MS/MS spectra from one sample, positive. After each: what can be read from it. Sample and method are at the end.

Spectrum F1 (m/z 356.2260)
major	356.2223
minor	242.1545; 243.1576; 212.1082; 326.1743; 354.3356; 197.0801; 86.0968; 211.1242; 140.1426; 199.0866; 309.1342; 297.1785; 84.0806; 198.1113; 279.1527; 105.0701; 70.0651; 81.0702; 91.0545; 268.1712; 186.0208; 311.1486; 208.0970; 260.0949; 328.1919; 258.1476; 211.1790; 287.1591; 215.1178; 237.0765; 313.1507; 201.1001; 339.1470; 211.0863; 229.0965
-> Tentative composition C22H30NO3+. Estimated probability 0.57. tR 1441 s.
Peaks: 70.0651 C4H8N+ | 81.0702 C6H9+ | 84.0806 C5H10N+ | 86.0968 C5H12N+ | 91.0545 C7H7+ | 105.0701 C8H9+ | 140.1426 C9H18N+ | 208.0970 C11H14NO3+ | 212.1082 C14H14NO+ | 242.1545 C16H20NO+ | 326.1743 C20H24NO3+ loss of C2H6 | 328.1919 C20H26NO3+ loss of C2H4 | 356.2223 C22H30NO3+ (precursor)

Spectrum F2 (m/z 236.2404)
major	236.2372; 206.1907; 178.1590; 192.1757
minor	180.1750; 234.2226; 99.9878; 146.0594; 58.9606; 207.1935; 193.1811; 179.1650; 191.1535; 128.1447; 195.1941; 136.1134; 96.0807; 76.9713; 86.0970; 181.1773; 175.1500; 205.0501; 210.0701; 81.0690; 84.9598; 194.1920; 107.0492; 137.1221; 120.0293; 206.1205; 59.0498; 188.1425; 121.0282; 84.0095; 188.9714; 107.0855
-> Tentative composition C16H30N+. Estimated probability 0.65. tR 1447 s.
Peaks: 81.0690 C6H9+ | 86.0970 C5H12N+ | 96.0807 C6H10N+ | 107.0855 C8H11+ | 178.1590 C12H20N+ loss of C4H10 | 180.1750 C12H22N+ loss of C4H8 | 192.1757 C13H22N+ loss of C3H8 | 206.1907 C14H24N+ loss of C2H6 | 236.2372 C16H30N+ (precursor)

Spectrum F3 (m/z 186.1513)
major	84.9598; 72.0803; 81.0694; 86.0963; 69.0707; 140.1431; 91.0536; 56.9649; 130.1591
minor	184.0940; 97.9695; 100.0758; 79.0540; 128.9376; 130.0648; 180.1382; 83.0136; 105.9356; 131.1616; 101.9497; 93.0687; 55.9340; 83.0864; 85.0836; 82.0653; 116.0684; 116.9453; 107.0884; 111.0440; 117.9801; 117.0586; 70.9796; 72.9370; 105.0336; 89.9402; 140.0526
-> Tentative composition C10H20NO2+. Estimated probability 0.68. tR 1450 s.
Peaks: 69.0707 C5H9+ | 72.0803 C4H10N+ | 79.0540 C6H7+ | 81.0694 C6H9+ | 82.0653 C5H8N+ | 83.0136 C4H3O2+ | 83.0864 C6H11+ | 86.0963 C5H12N+ | 91.0536 C7H7+ loss of C3H13NO2 | 100.0758 C5H10NO+ loss of C5H10O | 130.1591 C8H20N+ loss of C2O2 | 140.1431 C9H18N+ loss of CH2O2

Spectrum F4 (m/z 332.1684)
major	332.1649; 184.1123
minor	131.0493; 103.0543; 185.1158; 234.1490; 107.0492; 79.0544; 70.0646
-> Ion C22H22NO2+, likely [M]+ of C22H22NO2; structure open. Likely class: Phenylpropanoic acids. Estimated probability 0.72. tR 1451 s.
Peaks: 70.0646 C4H8N+ | 79.0544 C6H7+ | 103.0543 C8H7+ | 107.0492 C7H7O+ | 131.0493 C9H7O+ | 184.1123 C13H14N+ | 332.1649 C22H22NO2+ (precursor)

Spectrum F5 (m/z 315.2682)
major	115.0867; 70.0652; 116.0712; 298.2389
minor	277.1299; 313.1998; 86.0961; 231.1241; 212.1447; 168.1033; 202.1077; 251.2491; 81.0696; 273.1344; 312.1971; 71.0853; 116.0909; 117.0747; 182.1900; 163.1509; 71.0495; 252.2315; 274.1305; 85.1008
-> [M+H]+ of C17H34N2O3; probably Ornithine-C12:0, CCCCCCCCCCCC(=O)NC(CCCN)C(=O)O or a near isomer. Likely class: Carboxylic acids and derivatives. Estimated probability 0.74. tR 1451 s.
Candidates for C17H34N2O3 [M+H]+, with the chance of each: 0.74 Ornithine-C12:0, CCCCCCCCCCCC(=O)NC(CCCN)C(=O)O | 0.26 other
Peaks: 70.0652 C4H8N+ | 71.0495 C4H7O+ | 71.0853 C5H11+ | 81.0696 C6H9+ | 85.1008 C6H13+ | 86.0961 C5H12N+ | 115.0867 C5H11N2O+ | 116.0712 C5H10NO2+ | 182.1900 C12H24N+ | 251.2491 C16H31N2+ loss of CH2O2 + H2O | 252.2315 C16H30NO+ loss of CH5NO2 | 298.2389 C17H32NO3+ loss of NH3

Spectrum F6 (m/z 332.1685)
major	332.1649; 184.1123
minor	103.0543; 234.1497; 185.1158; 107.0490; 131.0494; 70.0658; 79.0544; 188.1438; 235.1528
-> Ion C22H22NO2+, likely [M]+ of C22H22NO2; structure open. Likely class: Phenylpropanoic acids. Estimated probability 0.72. tR 1452 s.
Peaks: 70.0658 C4H8N+ | 79.0544 C6H7+ | 103.0543 C8H7+ | 107.0490 C7H7O+ | 131.0494 C9H7O+ | 184.1123 C13H14N+ | 332.1649 C22H22NO2+ (precursor)

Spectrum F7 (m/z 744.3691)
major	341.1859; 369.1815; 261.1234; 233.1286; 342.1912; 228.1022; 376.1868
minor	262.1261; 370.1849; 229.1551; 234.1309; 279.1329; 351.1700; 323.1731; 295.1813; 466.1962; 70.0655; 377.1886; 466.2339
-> No annotation. tR 1454 s.

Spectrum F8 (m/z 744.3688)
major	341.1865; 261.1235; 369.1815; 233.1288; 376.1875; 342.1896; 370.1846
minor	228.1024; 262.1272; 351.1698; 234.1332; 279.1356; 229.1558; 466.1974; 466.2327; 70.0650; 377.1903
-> Not annotated. tR 1456 s.

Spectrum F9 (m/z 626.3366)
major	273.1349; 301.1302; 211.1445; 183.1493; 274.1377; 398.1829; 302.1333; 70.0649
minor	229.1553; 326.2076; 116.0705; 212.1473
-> Ion C31H44N7O7+, likely [M+H]+ of C31H43N7O7; structure open. Estimated probability 0.84. tR 1456 s.
Peaks: 70.0649 C4H8N+ | 116.0705 C5H10NO2+ | 183.1493 C10H19N2O+ | 211.1445 C11H19N2O2+ | 229.1553 C11H21N2O3+ | 273.1349 C14H17N4O2+ | 301.1302 C15H17N4O3+ | 326.2076 C16H28N3O4+ | 398.1829 C20H24N5O4+

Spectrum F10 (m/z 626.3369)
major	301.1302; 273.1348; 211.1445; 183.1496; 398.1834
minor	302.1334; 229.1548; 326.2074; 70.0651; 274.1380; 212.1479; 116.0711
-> Ion C31H44N7O7+, likely [M+H]+ of C31H43N7O7; structure open. Estimated probability 0.84. tR 1457 s.
Peaks: 70.0651 C4H8N+ | 116.0711 C5H10NO2+ | 183.1496 C10H19N2O+ | 211.1445 C11H19N2O2+ | 229.1548 C11H21N2O3+ | 273.1348 C14H17N4O2+ | 301.1302 C15H17N4O3+ | 326.2074 C16H28N3O4+ | 398.1834 C20H24N5O4+

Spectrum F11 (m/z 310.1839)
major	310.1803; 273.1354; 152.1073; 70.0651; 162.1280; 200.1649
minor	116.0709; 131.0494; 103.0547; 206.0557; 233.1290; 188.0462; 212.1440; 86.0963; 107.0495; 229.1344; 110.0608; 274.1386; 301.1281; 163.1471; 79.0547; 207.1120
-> Fragments with one fitting formula: 162.1280 C11H16N+, 152.1073 C9H14NO+, 116.0709 C5H10NO2+, 107.0495 C7H7O+, 103.0547 C8H7+, 86.0963 C5H12N+, 70.0651 C4H8N+. tR 1458 s.

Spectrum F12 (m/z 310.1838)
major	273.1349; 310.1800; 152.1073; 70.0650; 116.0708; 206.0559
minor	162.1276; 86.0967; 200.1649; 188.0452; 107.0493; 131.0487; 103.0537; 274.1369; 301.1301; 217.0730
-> Fragments with one fitting formula: 162.1276 C11H16N+, 152.1073 C9H14NO+, 116.0708 C5H10NO2+, 107.0493 C7H7O+, 86.0967 C5H12N+, 70.0650 C4H8N+. tR 1461 s.

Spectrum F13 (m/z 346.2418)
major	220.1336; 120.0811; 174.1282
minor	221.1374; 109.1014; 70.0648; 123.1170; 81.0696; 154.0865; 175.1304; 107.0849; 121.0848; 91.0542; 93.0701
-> Ion C21H32NO3+, likely [M+H]+ of C21H31NO3; structure open. Likely class: Carboxylic acids and derivatives. Estimated probability 0.76. tR 1464 s.
Peaks: 70.0648 C4H8N+ | 81.0696 C6H9+ | 91.0542 C7H7+ | 93.0701 C7H9+ | 107.0849 C8H11+ | 109.1014 C8H13+ | 120.0811 C8H10N+ | 123.1170 C9H15+ | 154.0865 C8H12NO2+ | 174.1282 C12H16N+ | 220.1336 C13H18NO2+

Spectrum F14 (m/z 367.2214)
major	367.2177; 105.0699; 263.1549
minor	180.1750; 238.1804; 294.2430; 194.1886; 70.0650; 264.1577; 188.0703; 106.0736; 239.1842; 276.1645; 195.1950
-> Tentative composition C23H28FN2O+. Estimated probability 0.51. tR 1465 s.
Peaks: 70.0650 C4H8N+ | 105.0699 C8H9+ | 180.1750 C12H22N+ | 367.2177 C23H28FN2O+ (precursor)

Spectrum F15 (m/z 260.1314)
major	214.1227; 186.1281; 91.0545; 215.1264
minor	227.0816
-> Ion C15H18NO3+, likely [M+H]+ of C15H17NO3; structure open. Likely class: Carboxylic acids and derivatives. Estimated probability 0.80. tR 1467 s.
Peaks: 91.0545 C7H7+ | 186.1281 C13H16N+ loss of C2H2O3 | 214.1227 C14H16NO+ loss of CH2O2

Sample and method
Mass spectrometer: maXis
Preparation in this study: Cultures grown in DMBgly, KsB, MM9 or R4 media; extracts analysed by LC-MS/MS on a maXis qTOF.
Sample: medium: MM9; run type: medium control
Dataset: Dataset Creation from GNPS Molcular Networking - Pseudomonas, streptomycetes, and Nocardia spp.
Accession: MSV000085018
